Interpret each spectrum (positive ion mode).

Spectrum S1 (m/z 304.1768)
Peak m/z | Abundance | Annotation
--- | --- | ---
245.129 | 100 | C14H17N2O2+ (CH5N3 lost)
217.134 | 48 | 
200.108 | 22 | C13H14NO+ (C2H8N4O lost)
304.179 | 21 | C15H22N5O2+ (precursor)
98.061 | 17 | C5H8NO+
120.081 | 14 | C8H10N+ (C7H12N4O2 lost)
246.131 | 13 | 
175.086 | 12 | 
172.113 | 10 | C12H14N+ (C3H8N4O2 lost)
102.093 | 7 | C5H12NO+
218.137 | 7 | 
287.153 | 5 | C15H19N4O2+ (NH3 lost)
91.055 | 5 | C7H7+
244.144 | 4 | C14H18N3O+ (CH4N2O lost)
-> [M+H]+ of C15H21N5O2; probably N=C(N)NCCCC1NC(=O)C(Cc2ccccc2)NC1=O or a near isomer. Class: Carboxylic acids and derivatives. It comes off at 0.9 min.
Chance of each structure for C15H21N5O2 [M+H]+: N=C(N)NCCCC1NC(=O)C(Cc2ccccc2)NC1=O: 74%; something else: 26%

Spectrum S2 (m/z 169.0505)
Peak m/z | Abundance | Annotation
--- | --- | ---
111.008 | 100 | C5H3O3+ (C3H6O lost)
141.055 | 27 | C7H9O3+ (CO lost)
126.032 | 21 | 
68.999 | 16 | C3HO2+ (C5H8O2 lost)
84.961 | 9 | 
124.016 | 7 | 
-> [M+H]+ of C8H8O4; best candidate, uncertain: 2,6-Dimethoxyquinone, COC1=CC(=O)C=C(OC)C1=O. Class: Organooxygen compounds. It comes off at 1.8 min.
Chance of each structure for C8H8O4 [M+H]+: 2,6-Dimethoxyquinone, COC1=CC(=O)C=C(OC)C1=O: 60%; 2,5-Dimethoxy-1,4-benzoquinone, COC1=CC(=O)C(OC)=CC1=O: 14%; 4,5-dimethoxycyclohexa-3,5-diene-1,2-dione, COC1=CC(=O)C(=O)C=C1OC: 5%; 3,5-dimethoxycyclohexa-3,5-diene-1,2-dione, COC1=CC(=O)C(=O)C(OC)=C1: 4%; something else: 17%

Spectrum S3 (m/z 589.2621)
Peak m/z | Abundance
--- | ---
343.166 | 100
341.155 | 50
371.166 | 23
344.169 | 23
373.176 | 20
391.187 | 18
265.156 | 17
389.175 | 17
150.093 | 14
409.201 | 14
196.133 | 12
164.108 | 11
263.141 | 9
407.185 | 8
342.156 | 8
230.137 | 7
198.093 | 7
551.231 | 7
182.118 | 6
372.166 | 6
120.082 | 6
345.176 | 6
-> Precursor loses C6H12O6 to 409.201, C12H20O10 to 265.156. No confident formula. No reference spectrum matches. It comes off at 1.6 min.

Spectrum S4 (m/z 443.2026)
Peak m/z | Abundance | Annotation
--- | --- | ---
216.124 | 100 | C10H18NO4+
359.161 | 60 | C19H23N2O5+ (CH8O4 lost)
150.092 | 42 | C9H12NO+
407.182 | 40 | C20H27N2O7+ (2 H2O lost)
198.113 | 28 | C10H16NO3+
182.117 | 20 | C10H16NO2+
389.172 | 17 | C20H25N2O6+ (3 H2O lost)
360.163 | 16 | 
180.102 | 15 | C10H14NO2+
280.119 | 15 | C14H18NO5+ (C6H13NO4 lost)
260.091 | 12 | 
182.081 | 12 | C9H12NO3+
408.185 | 11 | 
308.114 | 10 | C15H18NO6+ (C5H13NO3 lost)
217.126 | 10 | 
281.150 | 10 | C14H21N2O4+ (C6H10O5 lost)
136.076 | 10 | C8H10NO+
425.193 | 9 | C20H29N2O8+ (H2O lost)
154.087 | 9 | C8H12NO2+
390.178 | 7 | 
199.118 | 6 | 
225.124 | 6 | C11H17N2O3+
-> Ion C20H31N2O9+, likely [M+H]+ of C20H30N2O9; structure open. Class: Carboxylic acids and derivatives. It comes off at 0.6 min.
Chance of each structure for C20H30N2O9 [M+H]+: CC(C)C(NCC1(O)OCC(O)C(O)C1O)C(=O)NC(Cc1ccc(O)cc1)C(=O)O: 18%; CC(C)C(NCC(=O)C(O)C(O)C(O)CO)C(=O)NC(Cc1ccc(O)cc1)C(=O)O (in silico): 10%; something else: 72%

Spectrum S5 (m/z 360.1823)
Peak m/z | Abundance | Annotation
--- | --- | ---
163.076 | 100 | C10H11O2+ (C10H15NO3 lost)
105.034 | 85 | C7H5O+
181.051 | 12 | C9H9O4+ (C11H17NO lost)
164.080 | 8 | 
-> [M+NH4]+ of C20H22O5; best candidate, uncertain: Di(propylene glycol) dibenzoate, CC(COCC(C)OC(=O)c1ccccc1)OC(=O)c1ccccc1. Class: Benzene and substituted derivatives. It comes off at 1.8 min.
Chance of each structure for C20H22O5 [M+NH4]+: Di(propylene glycol) dibenzoate, CC(COCC(C)OC(=O)c1ccccc1)OC(=O)c1ccccc1: 62%; 2-(2-benzoyloxypropoxy)propyl benzoate, CC(COC(=O)c1ccccc1)OCC(C)OC(=O)c1ccccc1: 14%; 2-(1-benzoyloxypropan-2-yloxy)propyl benzoate, CC(COC(=O)c1ccccc1)OC(C)COC(=O)c1ccccc1: 6%; 3-(3-benzoyloxypropoxy)propyl benzoate, O=C(OCCCOCCCOC(=O)c1ccccc1)c1ccccc1: 4%; something else: 14%

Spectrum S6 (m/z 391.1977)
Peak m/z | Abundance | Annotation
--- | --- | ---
230.139 | 100 | C11H20NO4+ (C8H7N3O lost)
309.181 | 56 | C16H25N2O4+ (C3H2N2O lost)
245.091 | 49 | 
203.082 | 43 | C11H11N2O2+ (C8H16N2O3 lost)
175.087 | 38 | C10H11N2O+
357.203 | 31 | 
129.103 | 26 | C6H13N2O+
391.199 | 25 | C19H27N4O5+ (precursor)
164.108 | 23 | C10H14NO+
212.129 | 22 | C11H18NO3+ (C8H9N3O2 lost)
196.135 | 19 | C11H18NO2+ (C8H9N3O3 lost)
130.088 | 19 | C6H12NO2+
84.081 | 13 | C5H10N+
147.113 | 10 | C6H15N2O2+
194.118 | 10 | C11H16NO2+ (C8H11N3O3 lost)
86.097 | 9 | C5H12N+
168.102 | 9 | C9H14NO2+
130.066 | 8 | C9H8N+
91.056 | 8 | C7H7+
196.099 | 8 | C10H14NO3+ (C9H13N3O2 lost)
375.218 | 8 | 
226.111 | 6 | 
-> Ion C19H27N4O5+, likely [M+H]+ of C19H26N4O5; structure open. It comes off at 0.8 min.
Chance of each structure for C19H26N4O5 [M+H]+: NCCCCC(NC(=O)CC1NC(=O)C(Cc2ccccc2)NC1=O)C(=O)O (in silico): 15%; something else: 85%

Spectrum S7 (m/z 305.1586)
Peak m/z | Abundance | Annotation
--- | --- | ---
305.158 | 100 | C12H26NaO7+ (precursor)
137.061 | 28 | C8H9O2+ (C4H17NaO5 lost)
122.037 | 3 | 
105.035 | 3 | C7H5O+
138.064 | 2 | 
181.063 | 2 | 
149.016 | 1 | 
149.063 | 1 | C9H9O2+ (C3H17NaO5 lost)
110.069 | 1 | 
153.067 | 1 | 
-> [M+Na]+ of C12H26O7, probably Hexaethylene glycol, OCCOCCOCCOCCOCCOCCO. This ion alone may not settle the call. It comes off at 2.1 min.

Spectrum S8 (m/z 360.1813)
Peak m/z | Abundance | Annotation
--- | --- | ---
163.076 | 100 | C10H11O2+ (C10H15NO3 lost)
105.034 | 85 | C7H5O+
106.038 | 10 | 
164.080 | 6 | 
332.094 | 6 | 
-> [M+NH4]+ of C20H22O5; best candidate, uncertain: Di(propylene glycol) dibenzoate, CC(COCC(C)OC(=O)c1ccccc1)OC(=O)c1ccccc1. Class: Benzene and substituted derivatives. It comes off at 1.2 min.
Chance of each structure for C20H22O5 [M+NH4]+: Di(propylene glycol) dibenzoate, CC(COCC(C)OC(=O)c1ccccc1)OC(=O)c1ccccc1: 63%; 2-(2-benzoyloxypropoxy)propyl benzoate, CC(COC(=O)c1ccccc1)OCC(C)OC(=O)c1ccccc1: 14%; 2-(1-benzoyloxypropan-2-yloxy)propyl benzoate, CC(COC(=O)c1ccccc1)OC(C)COC(=O)c1ccccc1: 6%; 3-(3-benzoyloxypropoxy)propyl benzoate, O=C(OCCCOCCCOC(=O)c1ccccc1)c1ccccc1: 4%; something else: 13%

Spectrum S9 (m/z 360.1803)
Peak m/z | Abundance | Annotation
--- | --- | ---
163.076 | 100 | C10H11O2+ (C10H15NO3 lost)
105.034 | 85 | C7H5O+
203.082 | 10 | 
86.097 | 9 | 
144.102 | 9 | 
249.086 | 7 | 
164.080 | 7 | 
84.082 | 6 | 
157.084 | 6 | 
185.164 | 5 | 
179.117 | 4 | 
229.080 | 4 | 
250.090 | 4 | 
-> [M+NH4]+ of C20H22O5; best candidate, uncertain: Di(propylene glycol) dibenzoate, CC(COCC(C)OC(=O)c1ccccc1)OC(=O)c1ccccc1. Class: Benzene and substituted derivatives. It comes off at 0.7 min.
Chance of each structure for C20H22O5 [M+NH4]+: Di(propylene glycol) dibenzoate, CC(COCC(C)OC(=O)c1ccccc1)OC(=O)c1ccccc1: 60%; 2-(2-benzoyloxypropoxy)propyl benzoate, CC(COC(=O)c1ccccc1)OCC(C)OC(=O)c1ccccc1: 14%; 2-(1-benzoyloxypropan-2-yloxy)propyl benzoate, CC(COC(=O)c1ccccc1)OC(C)COC(=O)c1ccccc1: 6%; 3-(3-benzoyloxypropoxy)propyl benzoate, O=C(OCCCOCCCOC(=O)c1ccccc1)c1ccccc1: 4%; something else: 16%

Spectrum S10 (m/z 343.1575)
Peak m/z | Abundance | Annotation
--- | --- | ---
105.034 | 100 | C7H5O+
163.076 | 75 | C10H11O2+ (C10H12O3 lost)
141.103 | 54 | 
211.108 | 31 | 
207.113 | 19 | 
169.098 | 15 | 
195.149 | 11 | 
113.108 | 10 | 
129.102 | 9 | 
237.124 | 8 | 
255.135 | 8 | 
97.029 | 7 | C5H5O2+
130.084 | 7 | 
116.071 | 7 | 
84.083 | 6 | 
106.038 | 6 | 
85.028 | 5 | C4H5O2+
164.078 | 5 | 
96.083 | 5 | 
194.118 | 5 | 
179.120 | 5 | 
228.124 | 5 | 
-> [M+H]+ of C20H22O5; a weak lead is Di(propylene glycol) dibenzoate, CC(COCC(C)OC(=O)c1ccccc1)OC(=O)c1ccccc1 or something close to it. It comes off at 0.7 min.
Chance of each structure for C20H22O5 [M+H]+: Di(propylene glycol) dibenzoate, CC(COCC(C)OC(=O)c1ccccc1)OC(=O)c1ccccc1: 43%; 3-(2-benzoyloxypropoxy)propyl benzoate, CC(COCCCOC(=O)c1ccccc1)OC(=O)c1ccccc1: 5%; 3-(3-benzoyloxypropoxy)propyl benzoate, O=C(OCCCOCCCOC(=O)c1ccccc1)c1ccccc1: 4%; 2-(2-benzoyloxypropoxy)propyl benzoate, CC(COC(=O)c1ccccc1)OCC(C)OC(=O)c1ccccc1: 4%; something else: 44%

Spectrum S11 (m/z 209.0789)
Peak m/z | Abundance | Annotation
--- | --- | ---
105.034 | 100 | C7H5O+ (C4H8O3 lost)
149.060 | 58 | C9H9O2+ (C2H4O2 lost)
95.050 | 16 | C6H7O+ (C5H6O3 lost)
77.039 | 8 | C6H5+ (C5H8O4 lost)
167.070 | 8 | C9H11O3+ (C2H2O lost)
98.058 | 5 | 
-> Tentative composition C11H13O4+. This scan alone may not settle the call. It comes off at 0.9 min.

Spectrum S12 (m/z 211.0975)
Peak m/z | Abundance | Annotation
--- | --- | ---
105.035 | 100 | C7H5O+ benzoyl
149.061 | 62 | C9H9O2+ (piece *CCOC(=O)c1ccccc1)
95.050 | 13 | C6H7O+ (C5H8O3 lost)
77.038 | 9 | C6H5+ phenyl
106.039 | 9 | 
151.074 | 4 | 
81.072 | 4 | C6H9+ (C5H6O4 lost)
-> [M+H]+ of C11H14O4, probably 2-(2-Hydroxyethoxy)ethyl benzoate, O=C(OCCOCCO)c1ccccc1. Class: Benzene and substituted derivatives. It comes off at 1.3 min.
Chance of each structure for C11H14O4 [M+H]+: 2-(2-Hydroxyethoxy)ethyl benzoate, O=C(OCCOCCO)c1ccccc1: 74%; something else: 26%

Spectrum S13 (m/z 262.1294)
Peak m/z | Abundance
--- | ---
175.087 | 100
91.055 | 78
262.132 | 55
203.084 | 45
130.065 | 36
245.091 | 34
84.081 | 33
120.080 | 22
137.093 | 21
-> Small ions: 84.081 C5H10N+. Often a marker: 84.081 (lysine or pipecolate immonium); isomers are possible. No confident formula. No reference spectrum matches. It comes off at 1.1 min.

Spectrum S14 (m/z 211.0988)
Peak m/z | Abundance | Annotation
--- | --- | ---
105.035 | 100 | C7H5O+ benzoyl
149.060 | 52 | C9H9O2+ (piece *CCOC(=O)c1ccccc1)
95.050 | 15 | C6H7O+ (C5H8O3 lost)
77.039 | 7 | C6H5+ phenyl
113.108 | 5 | 
-> [M+H]+ of C11H14O4, probably 2-(2-Hydroxyethoxy)ethyl benzoate, O=C(OCCOCCO)c1ccccc1. Class: Benzene and substituted derivatives. It comes off at 0.8 min.
Chance of each structure for C11H14O4 [M+H]+: 2-(2-Hydroxyethoxy)ethyl benzoate, O=C(OCCOCCO)c1ccccc1: 74%; something else: 26%

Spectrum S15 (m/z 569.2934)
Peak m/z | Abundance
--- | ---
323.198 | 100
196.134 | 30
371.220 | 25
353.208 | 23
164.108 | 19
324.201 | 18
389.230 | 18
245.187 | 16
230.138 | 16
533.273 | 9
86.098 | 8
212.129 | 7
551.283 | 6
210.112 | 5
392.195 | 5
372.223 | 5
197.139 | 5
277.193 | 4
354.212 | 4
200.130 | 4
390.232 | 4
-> Precursor loses C6H12O6 to 389.230, C12H20O10 to 245.187. Small ions: 86.098 C5H12N+. Tentative formulas, best first: C24H45N2O13+ (97% of fragment height). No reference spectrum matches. It comes off at 1.9 min.

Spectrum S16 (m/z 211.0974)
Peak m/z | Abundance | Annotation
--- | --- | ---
105.035 | 100 | C7H5O+ benzoyl
149.061 | 54 | C9H9O2+ (piece *CCOC(=O)c1ccccc1)
193.136 | 14 | 
95.050 | 10 | C6H7O+ (C5H8O3 lost)
165.141 | 6 | 
106.038 | 6 | 
84.958 | 5 | 
77.037 | 4 | 
-> [M+H]+ of C11H14O4, probably 2-(2-Hydroxyethoxy)ethyl benzoate, O=C(OCCOCCO)c1ccccc1. Class: Benzene and substituted derivatives. It comes off at 1.8 min.
Chance of each structure for C11H14O4 [M+H]+: 2-(2-Hydroxyethoxy)ethyl benzoate, O=C(OCCOCCO)c1ccccc1: 79%; something else: 21%

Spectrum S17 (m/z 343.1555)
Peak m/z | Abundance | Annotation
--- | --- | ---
163.077 | 100 | C10H11O2+ (C10H12O3 lost)
105.034 | 87 | C7H5O+
164.079 | 10 | 
106.036 | 8 | 
217.039 | 7 | 
215.026 | 4 | 
-> [M+H]+ of C20H22O5; best candidate, uncertain: Di(propylene glycol) dibenzoate, CC(COCC(C)OC(=O)c1ccccc1)OC(=O)c1ccccc1. Class: Benzene and substituted derivatives. It comes off at 2.0 min.
Chance of each structure for C20H22O5 [M+H]+: Di(propylene glycol) dibenzoate, CC(COCC(C)OC(=O)c1ccccc1)OC(=O)c1ccccc1: 61%; 2-(2-benzoyloxypropoxy)propyl benzoate, CC(COC(=O)c1ccccc1)OCC(C)OC(=O)c1ccccc1: 11%; 3-(3-benzoyloxypropoxy)propyl benzoate, O=C(OCCCOCCCOC(=O)c1ccccc1)c1ccccc1: 10%; 2-(1-benzoyloxypropan-2-yloxy)propyl benzoate, CC(COC(=O)c1ccccc1)OC(C)COC(=O)c1ccccc1: 9%; something else: 9%

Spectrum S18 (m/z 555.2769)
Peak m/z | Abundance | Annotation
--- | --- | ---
309.181 | 100 | 
310.185 | 21 | 
196.134 | 16 | C11H18NO2+
339.192 | 15 | 
357.202 | 15 | 
164.108 | 15 | C10H14NO+
375.212 | 14 | C17H31N2O7+ (C6H12O6 lost)
231.170 | 11 | C11H23N2O3+
230.138 | 10 | C11H20NO4+
519.255 | 7 | C23H39N2O11+ (2 H2O lost)
337.106 | 7 | 
196.096 | 6 | 
311.163 | 6 | 
537.266 | 6 | C23H41N2O12+ (H2O lost)
358.206 | 5 | 
86.097 | 4 | C5H12N+
-> Tentative composition C23H43N2O13+. This scan alone may not settle the call. It comes off at 0.8 min.

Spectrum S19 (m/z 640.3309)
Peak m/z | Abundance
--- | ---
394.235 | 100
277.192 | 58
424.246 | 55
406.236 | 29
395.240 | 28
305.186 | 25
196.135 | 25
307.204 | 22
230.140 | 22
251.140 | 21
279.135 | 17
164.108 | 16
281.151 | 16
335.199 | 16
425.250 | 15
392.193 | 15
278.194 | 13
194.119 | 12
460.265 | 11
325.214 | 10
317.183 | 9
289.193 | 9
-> Tentative formulas, best first: C32H51NO10P+ (100% of fragment height); C39H46NO7+ (100% of fragment height). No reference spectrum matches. It comes off at 1.8 min.

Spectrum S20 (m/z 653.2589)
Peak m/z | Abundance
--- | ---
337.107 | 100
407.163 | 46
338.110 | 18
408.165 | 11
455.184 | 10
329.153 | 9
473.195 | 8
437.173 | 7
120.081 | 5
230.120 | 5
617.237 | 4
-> Tentative formulas, best first: C30H41N2O14+ (100% of fragment height). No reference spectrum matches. It comes off at 2.1 min.

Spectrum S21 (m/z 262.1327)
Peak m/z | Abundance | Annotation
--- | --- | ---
91.054 | 100 | C7H7+ (C10H9N3 lost)
130.065 | 49 | C9H8N+ (C8H8N2 lost)
167.079 | 41 | 
175.085 | 33 | 
-> Tentative composition C17H16N3+. It comes off at 1.1 min.

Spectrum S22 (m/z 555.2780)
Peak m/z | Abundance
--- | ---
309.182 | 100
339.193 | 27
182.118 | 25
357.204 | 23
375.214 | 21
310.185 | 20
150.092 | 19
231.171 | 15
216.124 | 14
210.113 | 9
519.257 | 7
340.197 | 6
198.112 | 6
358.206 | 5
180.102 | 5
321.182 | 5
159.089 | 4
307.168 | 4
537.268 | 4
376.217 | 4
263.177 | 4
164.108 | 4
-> Precursor loses C6H12O6 to 375.214, C12H20O10 to 231.171. Tentative formulas, best first: C23H43N2O13+ (100% of fragment height). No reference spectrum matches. It comes off at 1.3 min.

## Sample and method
Source: Homo sapiens
Mass spectrometer: maXis
Preparation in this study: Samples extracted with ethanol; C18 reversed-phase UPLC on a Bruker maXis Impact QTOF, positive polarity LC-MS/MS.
This injection: clinical group: healthy late preterm infant; method: C18 RP-UPLC maXis Impact positive mode; material: feces
MassIVE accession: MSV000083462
